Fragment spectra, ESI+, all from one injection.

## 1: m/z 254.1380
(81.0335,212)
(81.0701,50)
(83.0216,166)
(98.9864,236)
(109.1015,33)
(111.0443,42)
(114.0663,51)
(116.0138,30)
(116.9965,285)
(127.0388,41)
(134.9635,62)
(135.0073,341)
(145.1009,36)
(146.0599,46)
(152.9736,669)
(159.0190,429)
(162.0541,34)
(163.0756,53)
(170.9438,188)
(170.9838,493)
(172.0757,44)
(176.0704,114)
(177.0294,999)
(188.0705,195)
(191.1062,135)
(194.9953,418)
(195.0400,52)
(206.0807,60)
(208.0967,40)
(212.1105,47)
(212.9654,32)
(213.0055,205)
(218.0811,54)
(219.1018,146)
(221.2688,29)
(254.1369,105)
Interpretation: Probably not a sample metabolite as such: calcium adduct ion, CaC7H24N3O4+. Estimated probability 0.56. tR 341 s.

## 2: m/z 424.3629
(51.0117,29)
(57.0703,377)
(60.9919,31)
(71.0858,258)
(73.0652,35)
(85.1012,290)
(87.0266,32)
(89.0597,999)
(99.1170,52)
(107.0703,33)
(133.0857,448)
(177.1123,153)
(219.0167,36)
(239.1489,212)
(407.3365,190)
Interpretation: Tentatively Laureth-5, CCCCCCCCCCCCOCCOCCOCCOCCOCCO or a related isomer (C22H46O6, [M+NH4]+). Likely class: Organooxygen compounds. Estimated probability 0.55. tR 411 s.
Fragment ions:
407.3365: C22H47O6+ (loss of NH3)
239.1489: C10H23O6+ (loss of C12H27N)
99.1170: C7H15+
85.1012: C6H13+
71.0858: C5H11+
57.0703: C4H9+
Ranked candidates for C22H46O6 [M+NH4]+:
Laureth-5, CCCCCCCCCCCCOCCOCCOCCOCCOCCO 0.55
CCCCCC(C)CCCCCOCCOCCOCCOCCOCCO 0.07
CCCCCCCCC(C)CCOCCOCCOCCOCCOCCO 0.06
CCCCCCC(C)CCCCOCCOCCOCCOCCOCCO 0.03
none of these 0.29

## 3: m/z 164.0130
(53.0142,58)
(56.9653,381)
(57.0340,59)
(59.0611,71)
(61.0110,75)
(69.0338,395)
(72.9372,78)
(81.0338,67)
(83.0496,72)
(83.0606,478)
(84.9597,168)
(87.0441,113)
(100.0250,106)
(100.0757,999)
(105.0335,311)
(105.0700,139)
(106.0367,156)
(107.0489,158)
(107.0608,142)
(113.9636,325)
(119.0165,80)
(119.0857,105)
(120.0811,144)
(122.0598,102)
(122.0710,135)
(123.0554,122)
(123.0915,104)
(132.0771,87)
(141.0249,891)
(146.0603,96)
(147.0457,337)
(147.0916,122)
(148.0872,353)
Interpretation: By mass alone: 87.0441 C4H7O2+, 83.0496 C5H7O+, 81.0338 C5H5O+, 69.0338 C4H5O+, 57.0340 C3H5O+. tR 422 s.

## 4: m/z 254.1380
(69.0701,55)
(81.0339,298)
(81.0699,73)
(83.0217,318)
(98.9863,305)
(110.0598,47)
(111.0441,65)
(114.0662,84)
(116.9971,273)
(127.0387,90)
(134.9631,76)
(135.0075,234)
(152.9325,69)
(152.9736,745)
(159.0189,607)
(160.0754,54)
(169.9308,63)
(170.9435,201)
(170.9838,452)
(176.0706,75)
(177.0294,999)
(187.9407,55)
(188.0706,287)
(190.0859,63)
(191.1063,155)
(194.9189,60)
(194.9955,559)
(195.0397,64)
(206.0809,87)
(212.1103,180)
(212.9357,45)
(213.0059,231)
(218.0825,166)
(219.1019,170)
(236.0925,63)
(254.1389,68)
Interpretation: Probably not a sample metabolite as such: calcium adduct ion, CaC7H24N3O4+. Estimated probability 0.56. tR 371 s.

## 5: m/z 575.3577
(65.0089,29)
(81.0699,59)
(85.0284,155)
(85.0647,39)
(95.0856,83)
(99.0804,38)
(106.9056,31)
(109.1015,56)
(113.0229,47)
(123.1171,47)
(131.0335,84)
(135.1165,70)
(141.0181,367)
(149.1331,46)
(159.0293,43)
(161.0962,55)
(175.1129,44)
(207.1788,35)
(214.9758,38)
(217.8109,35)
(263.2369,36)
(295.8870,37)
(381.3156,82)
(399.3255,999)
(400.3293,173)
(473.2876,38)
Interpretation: Neutral losses: C6H8O6 to 399.3255. By mass alone: 135.1165 C10H15+, 109.1015 C8H13+, 95.0856 C7H11+, 85.0284 C4H5O2+, 81.0699 C6H9+. tR 372 s.

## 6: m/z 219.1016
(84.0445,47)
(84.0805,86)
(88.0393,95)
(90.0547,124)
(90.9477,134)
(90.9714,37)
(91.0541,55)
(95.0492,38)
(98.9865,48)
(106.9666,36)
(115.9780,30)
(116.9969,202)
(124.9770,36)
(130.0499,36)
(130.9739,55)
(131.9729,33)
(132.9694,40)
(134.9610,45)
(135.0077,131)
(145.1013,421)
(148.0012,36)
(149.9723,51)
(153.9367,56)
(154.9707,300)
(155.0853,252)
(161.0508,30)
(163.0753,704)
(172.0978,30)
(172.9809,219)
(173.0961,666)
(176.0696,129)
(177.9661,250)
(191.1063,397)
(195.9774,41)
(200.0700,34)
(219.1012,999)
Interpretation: Neutral losses: CO to 191.1063, CH2O2 to 173.0961, CH2O2 + H2O to 155.0853, C2H2O3 to 145.1013. By mass alone: 155.0853 C12H11+, 145.1013 C11H13+, 95.0492 C6H7O+, 91.0541 C7H7+, 84.0805 C5H10N+, 84.0445 C4H6NO+. tR 360 s.

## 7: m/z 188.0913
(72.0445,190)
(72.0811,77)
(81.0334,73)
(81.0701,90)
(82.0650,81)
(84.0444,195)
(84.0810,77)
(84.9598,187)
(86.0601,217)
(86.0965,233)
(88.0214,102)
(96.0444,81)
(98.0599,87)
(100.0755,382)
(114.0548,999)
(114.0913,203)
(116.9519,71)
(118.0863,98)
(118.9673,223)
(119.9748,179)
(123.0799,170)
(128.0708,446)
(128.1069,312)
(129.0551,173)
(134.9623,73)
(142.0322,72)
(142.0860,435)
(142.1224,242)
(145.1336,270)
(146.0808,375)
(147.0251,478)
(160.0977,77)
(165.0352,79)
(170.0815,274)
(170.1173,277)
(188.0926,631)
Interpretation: Likely formula C8H13NO4 ([M+H]+, ion C8H14NO4+). Estimated probability 0.79. tR 346 s.
Fragment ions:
188.0926: precursor
170.0815: C8H12NO3+ (loss of H2O)
160.0977: C7H14NO3+ (loss of CO)
146.0808: C6H12NO3+ (loss of C2H2O)
142.0860: C7H12NO2+ (loss of CH2O2)
129.0551: C6H9O3+ (loss of C2H5NO)
128.0708: C6H10NO2+ (loss of C2H4O2)
118.0863: C5H12NO2+ (loss of C3H2O2)
114.0913: C6H12NO+ (loss of C2H2O3)
114.0548: C5H8NO2+ (loss of C3H6O2)
100.0755: C5H10NO+ (loss of C3H4O3)
98.0599: C5H8NO+ (loss of C3H6O3)
96.0444: C5H6NO+ (loss of C3H8O3)
86.0965: C5H12N+ (loss of C3H2O4)
86.0601: C4H8NO+ (loss of C4H6O3)
84.0810: C5H10N+ (loss of C3H4O4)
84.0444: C4H6NO+ (loss of C4H8O3)
82.0650: C5H8N+ (loss of C3H6O4)
81.0701: C6H9+ (loss of C2H5NO4)
81.0334: C5H5O+ (loss of C3H9NO3)
72.0811: C4H10N+ (loss of C4H4O4)
72.0445: C3H6NO+ (loss of C5H8O3)

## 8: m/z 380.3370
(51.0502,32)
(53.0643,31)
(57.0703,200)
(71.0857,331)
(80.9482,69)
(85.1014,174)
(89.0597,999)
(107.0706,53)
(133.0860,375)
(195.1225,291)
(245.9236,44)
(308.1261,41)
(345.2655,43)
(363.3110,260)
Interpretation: Likely 3,6,9,12-Tetraoxatetracosan-1-ol, CCCCCCCCCCCCOCCOCCOCCOCCO or a close isomer (C20H42O5, [M+NH4]+). Likely class: Organooxygen compounds. Estimated probability 0.79. tR 421 s.
Fragment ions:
363.3110: C20H43O5+ (loss of NH3)
195.1225: C8H19O5+ (loss of C12H27N)
107.0706: C4H11O3+
85.1014: C6H13+
71.0857: C5H11+
57.0703: C4H9+
Ranked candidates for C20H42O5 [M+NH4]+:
3,6,9,12-Tetraoxatetracosan-1-ol, CCCCCCCCCCCCOCCOCCOCCOCCO 0.79
2-[2-[2-[2-(5-methylundecoxy)ethoxy]ethoxy]ethoxy]ethanol, CCCCCCC(C)CCCCOCCOCCOCCOCCO 0.05
none of these 0.16

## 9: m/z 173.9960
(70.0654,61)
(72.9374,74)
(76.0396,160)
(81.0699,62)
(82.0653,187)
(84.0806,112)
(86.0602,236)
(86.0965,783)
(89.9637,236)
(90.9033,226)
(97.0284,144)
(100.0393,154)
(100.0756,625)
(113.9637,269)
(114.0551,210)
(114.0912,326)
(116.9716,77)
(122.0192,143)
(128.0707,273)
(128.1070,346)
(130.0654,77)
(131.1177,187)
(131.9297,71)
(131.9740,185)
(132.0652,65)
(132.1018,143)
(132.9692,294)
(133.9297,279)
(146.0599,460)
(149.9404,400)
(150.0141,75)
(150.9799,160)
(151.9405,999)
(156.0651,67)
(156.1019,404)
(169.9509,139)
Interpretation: By mass alone: 97.0284 C5H5O2+. tR 413 s.

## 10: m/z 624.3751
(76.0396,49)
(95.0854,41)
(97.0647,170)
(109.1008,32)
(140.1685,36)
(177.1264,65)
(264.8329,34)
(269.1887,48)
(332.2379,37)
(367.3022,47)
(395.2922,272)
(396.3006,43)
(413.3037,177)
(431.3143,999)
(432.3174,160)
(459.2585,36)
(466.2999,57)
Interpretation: Likely formula C33H50O10 ([M+NH4]+, ion C33H54NO10+). Likely class: Steroids and steroid derivatives. Estimated probability 0.72. tR 321 s.
Fragment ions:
466.2999: C22H44NO9+ (loss of C11H10O)
431.3143: C27H43O4+ (loss of C6H11NO6)
413.3037: C27H41O3+
395.2922: C27H39O2+
269.1887: C19H25O+
177.1264: C12H17O+
97.0647: C6H9O+
95.0854: C7H11+

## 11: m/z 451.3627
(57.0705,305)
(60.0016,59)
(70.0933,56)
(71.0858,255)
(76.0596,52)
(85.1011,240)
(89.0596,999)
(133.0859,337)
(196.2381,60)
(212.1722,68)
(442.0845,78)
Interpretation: Tentatively Hexaethylene glycol monododecyl ether, CCCCCCCCCCCCOCCOCCOCCOCCOCCOCCO or a related isomer (C24H50O7, [M+H]+). Likely class: Organooxygen compounds. Estimated probability 0.54. tR 419 s.
Fragment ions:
85.1011: C6H13+
71.0858: C5H11+
57.0705: C4H9+
Ranked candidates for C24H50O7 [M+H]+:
Hexaethylene glycol monododecyl ether, CCCCCCCCCCCCOCCOCCOCCOCCOCCOCCO 0.54
none of these 0.46

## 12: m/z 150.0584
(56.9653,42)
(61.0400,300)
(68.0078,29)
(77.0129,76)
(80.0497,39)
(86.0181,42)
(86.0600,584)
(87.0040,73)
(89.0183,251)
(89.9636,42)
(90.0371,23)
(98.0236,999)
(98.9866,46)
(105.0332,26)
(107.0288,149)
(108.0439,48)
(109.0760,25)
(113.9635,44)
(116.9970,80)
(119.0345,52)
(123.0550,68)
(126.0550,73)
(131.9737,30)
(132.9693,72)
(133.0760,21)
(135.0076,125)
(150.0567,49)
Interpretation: By mass alone: 86.0600 C4H8NO+. tR 386 s.

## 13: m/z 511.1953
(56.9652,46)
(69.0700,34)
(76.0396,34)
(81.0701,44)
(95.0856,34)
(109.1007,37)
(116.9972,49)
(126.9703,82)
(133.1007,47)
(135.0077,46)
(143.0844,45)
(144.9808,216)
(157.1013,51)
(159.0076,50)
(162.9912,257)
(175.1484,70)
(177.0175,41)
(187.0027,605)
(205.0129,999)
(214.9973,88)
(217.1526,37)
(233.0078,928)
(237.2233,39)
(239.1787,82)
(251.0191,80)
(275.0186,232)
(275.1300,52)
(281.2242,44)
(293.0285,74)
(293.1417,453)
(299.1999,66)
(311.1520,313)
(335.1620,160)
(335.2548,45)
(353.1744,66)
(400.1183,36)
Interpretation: Neutral losses: C6H8O6 to 335.1620. By mass alone: 157.1013 C12H13+. tR 325 s.

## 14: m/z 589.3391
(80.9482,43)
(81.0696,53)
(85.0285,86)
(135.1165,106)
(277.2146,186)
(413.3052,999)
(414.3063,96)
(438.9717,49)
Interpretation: Likely formula C33H48O9 ([M+H]+, ion C33H49O9+). Estimated probability 0.71. tR 364 s.
Fragment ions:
413.3052: C27H41O3+ (loss of C6H8O6)
135.1165: C10H15+
85.0285: C4H5O2+
81.0696: C6H9+

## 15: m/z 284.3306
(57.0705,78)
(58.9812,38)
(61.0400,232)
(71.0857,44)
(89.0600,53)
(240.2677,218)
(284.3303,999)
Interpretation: Best ion formula, uncertain: C19H42N+. Estimated probability 0.79. tR 422 s.
Fragment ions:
284.3303: precursor
240.2677: C16H34N+ (loss of C3H8)
71.0857: C5H11+
57.0705: C4H9+

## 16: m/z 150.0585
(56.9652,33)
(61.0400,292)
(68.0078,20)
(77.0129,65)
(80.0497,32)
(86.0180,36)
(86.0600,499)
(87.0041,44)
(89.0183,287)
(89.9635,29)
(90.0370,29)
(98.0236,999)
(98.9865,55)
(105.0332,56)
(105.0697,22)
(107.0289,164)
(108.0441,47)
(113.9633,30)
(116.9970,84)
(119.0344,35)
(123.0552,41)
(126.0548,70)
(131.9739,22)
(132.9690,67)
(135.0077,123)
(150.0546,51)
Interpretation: By mass alone: 86.0600 C4H8NO+. tR 344 s.

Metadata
Species: Homo sapiens
Instrument: Q Exactive
Sample metadata: clinical group: no diabetes, overweight; method: C18 RP-UHPLC, positive mode, Q Exactive; material: urine
Study: IIN - Seed Urine Data
Repository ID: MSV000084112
